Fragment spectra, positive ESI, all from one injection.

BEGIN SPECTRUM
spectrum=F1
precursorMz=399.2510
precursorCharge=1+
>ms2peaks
- 55.0552  27 <C4H7+>
- 57.0708  81 <C4H9+>
- 59.0501  9 <C3H7O+>
- 71.0499  6 <C4H7O+>
- 83.0863  30 <C6H11+>
- 98.9850  14 <H4O4P+>
- 101.0968  40 <C6H13O+>
- 121.1016  5 <C9H13+>
- 123.0808  15 <C8H11O+>
- 125.0004  7 <C2H6O4P+>
- 143.0109  14 <C2H8O5P+>
- 148.0762  29
- 167.9942  9
- 168.9965  5
- 172.1158  6
- 181.0197  7
- 196.0435  9
- 199.0736  38 <C6H16O5P+>
- 202.0691  100
- 203.0759  24
- 212.9501  4
- 225.1487  5
END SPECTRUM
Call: The ion is C18H40O7P+. Class: Organic phosphoric acids and derivatives. (p = 1.00). Retention time: 27.6 min.

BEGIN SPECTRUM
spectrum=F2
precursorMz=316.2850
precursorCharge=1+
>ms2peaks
- 57.0707  4
- 69.0706  2
- 70.0660  8 <C4H8N+>
- 71.0863  2
- 88.0764  61 <C4H10NO+>
- 95.0862  2
- 106.0868  100 <C4H12NO2+>
- 107.0907  2
- 109.1017  2
- 148.0254  6
- 149.0291  2
- 255.2324  26 <C16H31O2+>
- 256.2360  3
- 298.2743  3
- 316.2881  2 <C18H38NO3+ (precursor)>
END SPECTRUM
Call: Likely formula C18H37NO3 ([M+H]+, ion C18H38NO3+). Class: Fatty Acyls. (p = 0.99). Retention time: 27.7 min.
Structure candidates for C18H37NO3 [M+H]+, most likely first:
  N,N-bis(2-hydroxyethyl)tetradecanamide, CCCCCCCCCCCCCC(=O)N(CCO)CCO (0.30)
  other (0.70)

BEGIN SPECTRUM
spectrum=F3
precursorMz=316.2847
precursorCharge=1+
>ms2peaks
- 57.0708  3
- 70.0659  8 <C4H8N+>
- 88.0764  63 <C4H10NO+>
- 106.0868  100 <C4H12NO2+>
- 107.0904  2
- 255.2323  25 <C16H31O2+>
- 256.2359  2
- 298.2746  4 <C18H36NO2+>
- 316.2845  3 <C18H38NO3+ (precursor)>
END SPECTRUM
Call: Likely formula C18H37NO3 ([M+H]+, ion C18H38NO3+). Class: Fatty Acyls. (p = 1.00). Retention time: 28.2 min.
Structure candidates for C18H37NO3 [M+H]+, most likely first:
  N,N-bis(2-hydroxyethyl)tetradecanamide, CCCCCCCCCCCCCC(=O)N(CCO)CCO (0.30)
  other (0.70)

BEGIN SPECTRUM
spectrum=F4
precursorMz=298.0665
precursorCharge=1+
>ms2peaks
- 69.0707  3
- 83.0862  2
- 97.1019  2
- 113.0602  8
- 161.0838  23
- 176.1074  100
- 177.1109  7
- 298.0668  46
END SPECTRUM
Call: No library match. Ranked ion formulas (unconfirmed): C14H17ClNO2S+, score 0.82. The first would be C14H16ClNO2S as [M+H]+. Assuming C14H17ClNO2S+: fragment formulas: 176.1074 C11H14NO+, 113.0602 C6H9O2+. Retention time: 28.3 min.

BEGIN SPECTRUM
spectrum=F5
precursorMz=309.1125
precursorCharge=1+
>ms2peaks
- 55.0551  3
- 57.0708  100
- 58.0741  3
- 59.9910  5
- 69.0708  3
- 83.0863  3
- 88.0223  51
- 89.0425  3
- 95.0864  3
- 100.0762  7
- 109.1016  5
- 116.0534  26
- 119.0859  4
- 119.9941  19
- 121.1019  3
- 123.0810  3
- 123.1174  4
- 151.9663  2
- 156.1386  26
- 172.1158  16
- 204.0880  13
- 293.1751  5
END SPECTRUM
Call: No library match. Ranked ion formulas (unconfirmed): C11H21N2O6S+, score 0.09. Small ions: 109.1016 C8H13+, 100.0762 C5H10NO+, 57.0708 C4H9+. Retention time: 28.5 min.

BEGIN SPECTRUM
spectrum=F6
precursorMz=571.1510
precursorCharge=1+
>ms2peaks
- 69.0343  3
- 71.0500  13 <C4H7O+>
- 97.0403  3
- 148.0760  5 <C9H10NO+>
- 167.9940  31 <C7H6NS2+>
- 168.9962  3
- 169.9896  5
- 170.0971  3
- 174.0138  13
- 174.0917  5 <C11H12NO+>
- 175.0208  3
- 186.0917  2
- 210.0915  2
- 218.0639  33 <C12H12NOS+>
- 219.0703  6
- 234.0584  3
- 236.0204  100 <C11H10NOS2+>
- 236.0740  36 <C10H12N4OS+•>
- 237.0235  6
- 237.0774  3
- 250.0777  3
- 405.1332  3
END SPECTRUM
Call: Ion formula probably C27H31N4O4S3+. (p = 0.61). Retention time: 28.7 min.

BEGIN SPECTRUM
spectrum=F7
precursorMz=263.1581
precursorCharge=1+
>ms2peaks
- 57.0708  3 <C4H9+>
- 59.9911  1 <CH2NS+>
- 109.1017  1 <C8H13+>
- 116.0534  6 <C5H10NS+>
- 117.0573  1
- 123.0811  1
- 151.0328  2 <C7H7N2S+>
- 152.0709  1
- 172.1158  7 <C9H18NS+>
- 173.1192  2
- 174.1120  1
- 206.1030  1
- 207.0955  15 <C11H15N2S+>
- 208.0989  1
- 220.0798  2
- 246.0664  1
- 263.1582  100 <C15H23N2S+ (precursor)>
END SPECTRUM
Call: Likely formula C15H22N2S ([M+H]+, ion C15H23N2S+). (p = 0.74). Retention time: 28.7 min.
Structure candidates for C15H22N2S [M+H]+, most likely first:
  N,N-dibutyl-1,3-benzothiazol-2-amine, CCCCN(CCCC)c1nc2ccccc2s1 (0.23)
  N,N-bis(2-methylpropyl)-1,3-benzothiazol-2-amine, CC(C)CN(CC(C)C)c1nc2ccccc2s1 (0.04)
  other (0.73)

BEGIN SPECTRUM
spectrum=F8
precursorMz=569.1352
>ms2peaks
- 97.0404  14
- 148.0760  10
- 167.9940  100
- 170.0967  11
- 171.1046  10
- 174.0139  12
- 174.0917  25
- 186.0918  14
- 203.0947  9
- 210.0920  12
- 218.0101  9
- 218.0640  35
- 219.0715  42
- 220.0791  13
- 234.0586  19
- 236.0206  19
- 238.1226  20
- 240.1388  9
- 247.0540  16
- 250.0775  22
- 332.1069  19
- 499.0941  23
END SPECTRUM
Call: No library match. Formula: undetermined. Small ions: 170.0967 C12H12N+, 97.0404 C4H5N2O+. Retention time: 28.7 min.

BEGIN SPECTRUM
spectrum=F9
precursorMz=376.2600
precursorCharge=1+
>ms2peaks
- 57.0707  9 <C4H9+>
- 88.0222  8
- 116.0535  3
- 119.0859  1 <C9H11+>
- 123.0810  4 <C8H11O+>
- 148.0760  5 <C9H10NO+>
- 151.9661  17
- 172.1160  4
- 183.9379  1
- 204.0878  2
- 209.1287  4 <C11H17N2O2+>
- 210.0589  1
- 222.0584  1
- 223.0667  13
- 275.1763  1 <C16H23N2O2+>
- 292.2027  5 <C16H26N3O2+>
- 293.1862  12 <C16H25N2O3+>
- 302.1870  15 <C17H24N3O2+>
- 303.1895  2
- 323.0194  3
- 358.2492  3 <C21H32N3O2+>
- 376.2602  100 <C21H34N3O3+ (precursor)>
END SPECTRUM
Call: Ion formula probably C21H34N3O3+. (p = 0.81). Retention time: 28.8 min.

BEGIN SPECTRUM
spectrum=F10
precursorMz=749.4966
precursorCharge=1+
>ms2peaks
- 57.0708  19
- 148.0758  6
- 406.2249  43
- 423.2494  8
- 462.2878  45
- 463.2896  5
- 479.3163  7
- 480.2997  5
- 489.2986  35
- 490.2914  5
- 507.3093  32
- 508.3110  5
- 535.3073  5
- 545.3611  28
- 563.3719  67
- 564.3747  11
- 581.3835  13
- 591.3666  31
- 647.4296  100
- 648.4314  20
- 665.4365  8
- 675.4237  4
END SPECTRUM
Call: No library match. Formula: undetermined. Small ions: 57.0708 C4H9+. Retention time: 28.9 min.

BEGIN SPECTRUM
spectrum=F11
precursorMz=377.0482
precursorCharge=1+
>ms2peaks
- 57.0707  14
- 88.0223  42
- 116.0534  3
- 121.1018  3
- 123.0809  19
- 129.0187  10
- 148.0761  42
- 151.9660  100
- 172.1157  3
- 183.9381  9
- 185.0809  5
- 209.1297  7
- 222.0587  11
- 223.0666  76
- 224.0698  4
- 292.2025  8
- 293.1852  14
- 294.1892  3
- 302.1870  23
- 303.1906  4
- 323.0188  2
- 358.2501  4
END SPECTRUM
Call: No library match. Ranked ion formulas (unconfirmed): C13H17N2O7S2+, score 0.22. Small ions: 57.0707 C4H9+. Retention time: 29.0 min.

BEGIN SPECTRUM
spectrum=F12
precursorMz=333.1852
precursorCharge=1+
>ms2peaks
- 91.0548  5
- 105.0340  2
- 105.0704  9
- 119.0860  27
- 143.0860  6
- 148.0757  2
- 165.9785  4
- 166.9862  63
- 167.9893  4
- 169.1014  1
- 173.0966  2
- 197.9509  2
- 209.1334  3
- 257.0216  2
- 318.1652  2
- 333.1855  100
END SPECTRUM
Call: The ion is C23H25O2+. This scan alone may not settle the call. Retention time: 29.0 min.

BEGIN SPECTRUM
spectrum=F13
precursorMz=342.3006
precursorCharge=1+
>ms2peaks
- 69.0707  3
- 70.0660  8 <C4H8N+>
- 81.0705  2
- 83.0862  3
- 88.0764  57 <C4H10NO+>
- 106.0868  100 <C4H12NO2+>
- 109.1016  2
- 123.1173  2
- 129.0703  2
- 148.0761  3
- 281.2480  16 <C18H33O2+>
- 324.0880  4
- 324.2906  4
- 342.3005  2 <C20H40NO3+ (precursor)>
END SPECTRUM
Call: Likely formula C20H39NO3 ([M+H]+, ion C20H40NO3+). Class: Fatty Acyls. (p = 0.99). Retention time: 29.1 min.

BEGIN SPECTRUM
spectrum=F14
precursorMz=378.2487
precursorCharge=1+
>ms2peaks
- 57.0707  6 <C4H9+>
- 88.0223  3
- 111.0082  2
- 116.0537  3
- 119.0859  2
- 121.1017  4
- 123.0809  23 <C8H11O+>
- 124.0841  3
- 129.0187  100 <C5H5O4+>
- 130.0221  2
- 139.0030  2
- 148.0760  6
- 149.0794  2
- 151.9659  4
- 153.9618  2
- 157.0135  10 <C6H5O5+>
- 185.0813  66 <C9H13O4+>
- 186.0842  2
- 223.0664  3
- 303.1912  3
END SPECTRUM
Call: [M+NH4]+ of C18H32O7; best candidate, uncertain: Tributyl citrate, CCCCOC(=O)CC(O)(CC(=O)OCCCC)C(=O)OCCCC. Class: Carboxylic acids and derivatives. (p = 0.58). Retention time: 29.3 min.
Structure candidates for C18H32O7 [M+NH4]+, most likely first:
  Tributyl citrate, CCCCOC(=O)CC(O)(CC(=O)OCCCC)C(=O)OCCCC (0.58)
  dibutyl 2-(1-butylperoxyethenyl)-2-hydroxybutanedioate, C=C(OOCCCC)C(O)(CC(=O)OCCCC)C(=O)OCCCC (0.13)
  tris(2-methylpropyl) 2-hydroxypropane-1,2,3-tricarboxylate, CC(C)COC(=O)CC(O)(CC(=O)OCC(C)C)C(=O)OCC(C)C (0.09)
  CCCCOC(=O)CC(O)(CC(=O)OCC(C)C)C(=O)OCC(C)C (0.04)
  other (0.16)

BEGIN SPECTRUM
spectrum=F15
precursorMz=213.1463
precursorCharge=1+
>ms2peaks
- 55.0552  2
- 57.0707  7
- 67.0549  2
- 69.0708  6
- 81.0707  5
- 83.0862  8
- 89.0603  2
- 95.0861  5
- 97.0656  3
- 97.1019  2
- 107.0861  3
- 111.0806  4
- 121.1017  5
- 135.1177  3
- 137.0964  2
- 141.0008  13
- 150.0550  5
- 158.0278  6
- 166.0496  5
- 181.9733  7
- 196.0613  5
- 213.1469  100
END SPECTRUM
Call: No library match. Formula: undetermined. Small ions: 89.0603 C4H9O2+, 57.0707 C4H9+. Retention time: 29.4 min.

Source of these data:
Source given for the study: environmental samples
Method: hydroxyl derivatization
Data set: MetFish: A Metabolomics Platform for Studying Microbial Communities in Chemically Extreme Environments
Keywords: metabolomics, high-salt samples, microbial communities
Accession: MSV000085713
